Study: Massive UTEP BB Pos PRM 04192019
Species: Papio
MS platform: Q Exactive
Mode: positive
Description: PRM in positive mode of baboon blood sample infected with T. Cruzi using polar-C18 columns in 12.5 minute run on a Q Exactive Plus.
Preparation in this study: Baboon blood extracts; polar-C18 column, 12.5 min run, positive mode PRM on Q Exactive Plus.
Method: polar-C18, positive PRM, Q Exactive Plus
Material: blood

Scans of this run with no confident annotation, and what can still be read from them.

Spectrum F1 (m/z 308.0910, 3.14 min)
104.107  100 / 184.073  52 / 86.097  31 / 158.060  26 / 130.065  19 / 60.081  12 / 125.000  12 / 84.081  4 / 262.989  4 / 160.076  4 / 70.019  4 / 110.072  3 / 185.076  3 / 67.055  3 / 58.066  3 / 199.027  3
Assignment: Fragments with one fitting formula: 104.107 C5H14NO+, 86.097 C5H12N+, 60.081 C3H10N+. Possible markers: 104.107 (choline). Candidate ion formulas, none certain: C10H18N3O6S+ 0.18. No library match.

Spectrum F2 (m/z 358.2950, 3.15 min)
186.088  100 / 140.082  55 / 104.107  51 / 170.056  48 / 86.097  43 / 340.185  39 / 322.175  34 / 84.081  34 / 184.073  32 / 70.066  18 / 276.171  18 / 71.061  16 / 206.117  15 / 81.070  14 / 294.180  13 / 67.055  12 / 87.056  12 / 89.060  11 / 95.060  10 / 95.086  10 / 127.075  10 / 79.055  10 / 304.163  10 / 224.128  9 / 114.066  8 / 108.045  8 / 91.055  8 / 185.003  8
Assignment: Fragments with one fitting formula: 104.107 C5H14NO+, 95.086 C7H11+, 91.055 C7H7+, 89.060 C4H9O2+, 87.056 C3H7N2O+, 86.097 C5H12N+, 84.081 C5H10N+, 81.070 C6H9+, 79.055 C6H7+, 71.061 C3H7N2+, 70.066 C4H8N+, 67.055 C5H7+. Possible markers: 104.107 (choline), 84.081 (lysine or pipecolate immonium), 70.066 (proline immonium). Formula: undetermined. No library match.

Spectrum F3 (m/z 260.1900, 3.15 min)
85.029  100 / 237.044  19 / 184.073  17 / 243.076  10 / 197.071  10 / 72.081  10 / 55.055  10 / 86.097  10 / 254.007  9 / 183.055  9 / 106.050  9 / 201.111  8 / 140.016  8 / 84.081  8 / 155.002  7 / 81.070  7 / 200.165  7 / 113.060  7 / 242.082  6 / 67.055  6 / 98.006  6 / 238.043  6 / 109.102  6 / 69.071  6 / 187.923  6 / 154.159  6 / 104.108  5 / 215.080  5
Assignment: Fragments with one fitting formula: 154.159 C10H20N+, 109.102 C8H13+, 86.097 C5H12N+, 84.081 C5H10N+, 81.070 C6H9+, 72.081 C4H10N+, 69.071 C5H9+, 67.055 C5H7+, 55.055 C4H7+. Formula: undetermined. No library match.

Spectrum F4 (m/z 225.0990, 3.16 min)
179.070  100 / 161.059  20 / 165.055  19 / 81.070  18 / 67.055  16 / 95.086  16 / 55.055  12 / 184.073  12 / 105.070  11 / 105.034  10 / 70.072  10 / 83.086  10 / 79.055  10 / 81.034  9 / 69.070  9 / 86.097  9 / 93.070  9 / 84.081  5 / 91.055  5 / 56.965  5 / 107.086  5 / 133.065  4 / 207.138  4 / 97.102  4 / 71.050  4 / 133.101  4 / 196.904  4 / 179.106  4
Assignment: Likely calcium adduct ion: CaC5H19N3O4+.

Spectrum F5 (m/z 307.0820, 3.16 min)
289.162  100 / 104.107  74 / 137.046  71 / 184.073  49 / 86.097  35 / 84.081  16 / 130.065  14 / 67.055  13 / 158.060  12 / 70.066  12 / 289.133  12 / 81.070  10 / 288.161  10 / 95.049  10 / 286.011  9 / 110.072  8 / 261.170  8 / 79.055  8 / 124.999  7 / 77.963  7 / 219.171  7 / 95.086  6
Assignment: Fragments with one fitting formula: 130.065 C9H8N+, 104.107 C5H14NO+, 95.086 C7H11+, 86.097 C5H12N+, 84.081 C5H10N+, 81.070 C6H9+, 79.055 C6H7+, 70.066 C4H8N+, 67.055 C5H7+. Possible markers: 104.107 (choline), 84.081 (lysine or pipecolate immonium). Formula: undetermined. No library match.

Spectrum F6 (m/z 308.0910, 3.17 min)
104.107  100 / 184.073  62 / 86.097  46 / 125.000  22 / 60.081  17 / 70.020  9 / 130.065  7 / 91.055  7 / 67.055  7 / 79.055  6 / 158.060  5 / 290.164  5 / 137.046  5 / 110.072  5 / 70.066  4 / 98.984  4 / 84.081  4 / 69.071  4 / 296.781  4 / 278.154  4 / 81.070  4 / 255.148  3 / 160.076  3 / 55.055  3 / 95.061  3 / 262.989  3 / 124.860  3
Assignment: Fragments with one fitting formula: 104.107 C5H14NO+, 91.055 C7H7+, 86.097 C5H12N+, 79.055 C6H7+, 67.055 C5H7+, 60.081 C3H10N+. Possible markers: 104.107 (choline). Formula: undetermined. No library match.

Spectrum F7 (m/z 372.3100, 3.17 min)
140.068  100 / 120.081  47 = C8H10N+ / 72.081  32 = C4H10N+ / 315.148  31 / 70.066  29 = C4H8N+ / 86.097  20 = C5H12N+ / 74.097  17 = C4H12N+ / 346.155  16 / 322.124  12 / 84.045  11 = C4H6NO+ / 84.081  10 = C5H10N+ / 104.107  9 = C5H14NO+ / 129.102  7 / 353.826  7 / 175.119  7 / 236.099  7 / 158.092  6 / 103.054  5 = C8H7+ / 112.087  5 / 116.071  5 = C5H10NO2+ / 147.113  5 / 55.055  4 = C4H7+ / 60.056  4 / 184.073  4 / 91.055  4 = C7H7+
Assignment: Tentative composition C21H42NO4+. This scan alone may not settle the call.

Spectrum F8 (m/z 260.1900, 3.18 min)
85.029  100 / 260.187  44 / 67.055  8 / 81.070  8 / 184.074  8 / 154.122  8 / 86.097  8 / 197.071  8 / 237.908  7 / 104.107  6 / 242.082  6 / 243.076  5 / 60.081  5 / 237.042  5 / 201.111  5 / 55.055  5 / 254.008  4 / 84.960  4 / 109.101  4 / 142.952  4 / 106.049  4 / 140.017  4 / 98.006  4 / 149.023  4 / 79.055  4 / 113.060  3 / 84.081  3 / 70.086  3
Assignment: Fragments with one fitting formula: 86.097 C5H12N+, 81.070 C6H9+, 67.055 C5H7+, 60.081 C3H10N+. Formula: undetermined. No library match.

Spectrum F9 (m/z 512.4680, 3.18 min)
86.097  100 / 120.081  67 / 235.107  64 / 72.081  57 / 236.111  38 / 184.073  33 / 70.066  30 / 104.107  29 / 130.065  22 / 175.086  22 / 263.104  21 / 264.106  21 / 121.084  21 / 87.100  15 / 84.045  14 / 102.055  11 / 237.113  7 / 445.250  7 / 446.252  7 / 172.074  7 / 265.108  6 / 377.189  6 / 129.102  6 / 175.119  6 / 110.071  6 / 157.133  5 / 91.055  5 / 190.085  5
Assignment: Fragments with one fitting formula: 130.065 C9H8N+, 104.107 C5H14NO+, 102.055 C4H8NO2+, 86.097 C5H12N+, 84.045 C4H6NO+, 72.081 C4H10N+, 70.066 C4H8N+. Possible markers: 130.065 (indole methylene), 104.107 (choline), 70.066 (proline immonium). Formula: undetermined. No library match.

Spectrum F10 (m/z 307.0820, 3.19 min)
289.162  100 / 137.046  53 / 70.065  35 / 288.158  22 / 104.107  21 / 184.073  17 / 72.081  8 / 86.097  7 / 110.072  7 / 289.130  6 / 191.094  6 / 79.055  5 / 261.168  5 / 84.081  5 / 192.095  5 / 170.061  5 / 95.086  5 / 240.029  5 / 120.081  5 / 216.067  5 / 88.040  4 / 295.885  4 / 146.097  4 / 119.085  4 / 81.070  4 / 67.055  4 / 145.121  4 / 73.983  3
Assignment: Fragments with one fitting formula: 104.107 C5H14NO+, 95.086 C7H11+, 86.097 C5H12N+, 84.081 C5H10N+, 79.055 C6H7+, 72.081 C4H10N+, 70.065 C4H8N+. Possible markers: 104.107 (choline), 70.065 (proline immonium). Formula: undetermined. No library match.

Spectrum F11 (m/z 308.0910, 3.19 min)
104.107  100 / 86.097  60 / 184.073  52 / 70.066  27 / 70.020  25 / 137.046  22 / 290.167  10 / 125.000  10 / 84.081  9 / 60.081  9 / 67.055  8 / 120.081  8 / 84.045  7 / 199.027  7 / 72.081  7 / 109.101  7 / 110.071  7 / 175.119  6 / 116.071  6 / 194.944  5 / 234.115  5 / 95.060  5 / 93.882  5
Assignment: Fragments with one fitting formula: 116.071 C5H10NO2+, 104.107 C5H14NO+, 86.097 C5H12N+, 84.081 C5H10N+, 84.045 C4H6NO+, 72.081 C4H10N+, 70.066 C4H8N+, 67.055 C5H7+, 60.081 C3H10N+. Possible markers: 104.107 (choline), 70.066 (proline immonium). Candidate ion formulas, none certain: C10H18N3O6S+ 0.15. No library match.

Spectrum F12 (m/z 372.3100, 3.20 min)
140.068  100 / 70.066  44 = C4H8N+ / 72.081  42 = C4H10N+ / 120.081  41 = C8H10N+ / 84.081  34 = C5H10N+ / 86.097  34 = C5H12N+ / 104.107  28 = C5H14NO+ / 81.070  24 = C6H9+ / 84.045  24 = C4H6NO+ / 346.155  23 / 184.073  20 / 315.147  13 / 110.071  13 / 129.102  13 / 67.055  11 = C5H7+ / 175.119  10 / 151.112  8 = C10H15O+ / 137.096  7 = C9H13O+ / 79.055  7 = C6H7+ / 102.055  7 = C4H8NO2+ / 147.113  7 / 116.071  7 = C5H10NO2+ / 87.056  6 / 112.086  6 / 115.087  6 / 82.065  5 = C5H8N+ / 81.001  5 / 93.070  5 = C7H9+
Assignment: Tentative composition C21H42NO4+. This scan alone may not settle the call.

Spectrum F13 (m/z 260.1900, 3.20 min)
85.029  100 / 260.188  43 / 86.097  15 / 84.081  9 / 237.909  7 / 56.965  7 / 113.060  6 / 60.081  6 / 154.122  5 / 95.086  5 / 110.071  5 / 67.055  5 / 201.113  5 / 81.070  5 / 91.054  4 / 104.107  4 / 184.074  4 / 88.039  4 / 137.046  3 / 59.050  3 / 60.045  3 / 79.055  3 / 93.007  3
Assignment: Fragments with one fitting formula: 95.086 C7H11+, 86.097 C5H12N+, 84.081 C5H10N+, 67.055 C5H7+, 60.081 C3H10N+. Formula: undetermined. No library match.

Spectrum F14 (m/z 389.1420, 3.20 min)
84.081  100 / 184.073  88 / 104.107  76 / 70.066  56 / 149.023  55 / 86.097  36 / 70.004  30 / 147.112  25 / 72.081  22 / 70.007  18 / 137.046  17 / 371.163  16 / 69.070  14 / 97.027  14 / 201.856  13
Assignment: Fragments with one fitting formula: 147.112 C6H15N2O2+, 104.107 C5H14NO+, 86.097 C5H12N+, 84.081 C5H10N+, 72.081 C4H10N+, 70.066 C4H8N+, 69.070 C5H9+. Possible markers: 104.107 (choline), 84.081 (lysine or pipecolate immonium), 70.066 (proline immonium). Formula: undetermined. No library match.

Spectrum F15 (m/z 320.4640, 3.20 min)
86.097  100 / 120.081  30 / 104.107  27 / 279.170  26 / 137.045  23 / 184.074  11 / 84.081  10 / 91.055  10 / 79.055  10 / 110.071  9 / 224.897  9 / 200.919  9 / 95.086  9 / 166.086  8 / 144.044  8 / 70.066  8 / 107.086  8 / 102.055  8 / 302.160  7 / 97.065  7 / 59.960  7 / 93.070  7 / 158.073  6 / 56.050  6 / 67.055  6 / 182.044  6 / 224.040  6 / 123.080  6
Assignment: Fragments with one fitting formula: 120.081 C8H10N+, 107.086 C8H11+, 104.107 C5H14NO+, 102.055 C4H8NO2+, 95.086 C7H11+, 93.070 C7H9+, 91.055 C7H7+, 86.097 C5H12N+, 84.081 C5H10N+, 79.055 C6H7+, 70.066 C4H8N+, 67.055 C5H7+, 56.050 C3H6N+. Possible markers: 120.081 (phenylalanine immonium), 104.107 (choline). Formula: undetermined. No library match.
